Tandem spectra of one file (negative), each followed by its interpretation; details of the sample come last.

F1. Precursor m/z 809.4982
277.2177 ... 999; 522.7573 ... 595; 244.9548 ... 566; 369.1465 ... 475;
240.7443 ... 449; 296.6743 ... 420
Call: Ion formula probably C44H74O11P-. CE 27.5.

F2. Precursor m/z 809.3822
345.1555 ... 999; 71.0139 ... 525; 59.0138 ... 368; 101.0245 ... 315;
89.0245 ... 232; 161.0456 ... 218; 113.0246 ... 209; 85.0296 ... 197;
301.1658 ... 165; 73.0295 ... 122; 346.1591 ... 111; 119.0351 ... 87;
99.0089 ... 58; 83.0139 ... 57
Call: By mass alone: 161.0456 C6H9O5-, 119.0351 C4H7O4-, 113.0246 C5H5O3-, 101.0245 C4H5O3-, 99.0089 C4H3O3-, 89.0245 C3H5O3-, 85.0296 C4H5O2-, 83.0139 C4H3O2-, 73.0295 C3H5O2-, 71.0139 C3H3O2-, 59.0138 C2H3O2-. Formula: undetermined. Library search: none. CE 27.5.

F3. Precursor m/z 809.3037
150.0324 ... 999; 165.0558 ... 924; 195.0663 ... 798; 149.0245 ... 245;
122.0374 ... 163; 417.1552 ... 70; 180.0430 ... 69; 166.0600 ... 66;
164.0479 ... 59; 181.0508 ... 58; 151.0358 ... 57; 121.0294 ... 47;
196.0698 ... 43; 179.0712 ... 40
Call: Tentatively COc1cc(C(O)C(CO)Oc2c(OC)cc(C3OCC4C(c5cc(OC)c(OC(CO)C(O)c6ccc(O)c(OC)c6)c(OC)c5)OCC34)cc2OC)ccc1O or a related isomer (C42H50O16, [M-H]-). Confidence 0.52. CE 27.5.
Chance of each structure for C42H50O16 [M-H]-: COc1cc(C(O)C(CO)Oc2c(OC)cc(C3OCC4C(c5cc(OC)c(OC(CO)C(O)c6ccc(O)c(OC)c6)c(OC)c5)OCC34)cc2OC)ccc1O: 17%; COc1cc(C(O)C(CO)Oc2ccc(C(O)C(CO)Oc3c(OC)cc(C4OCC5C(c6cc(OC)c(O)c(OC)c6)OCC45)cc3OC)cc2OC)ccc1O: 8%; COc1cc(C(O)C(CO)Oc2c(OC)cc(C3OCC4C(c5cc(OC)c(OC(CO)C(O)c6cccc(O)c6OC)c(OC)c5)OCC34)cc2OC)ccc1O: 3%; not listed: 72%
Peaks: m/z 417.1552 C22H25O8-; m/z 195.0663 C10H11O4-; m/z 181.0508 C9H9O4-; m/z 179.0712 C10H11O3-; m/z 165.0558 C9H9O3-; m/z 150.0324 C8H6O3-•; m/z 149.0245 C8H5O3-; m/z 122.0374 C7H6O2-•; m/z 121.0294 C7H5O2-

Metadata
Study organism: Schisandra chinensis
Acquired on: Q Exactive
Title: Reference metabolome of Schisandra chinensis, several tissues, redundant spectra removed
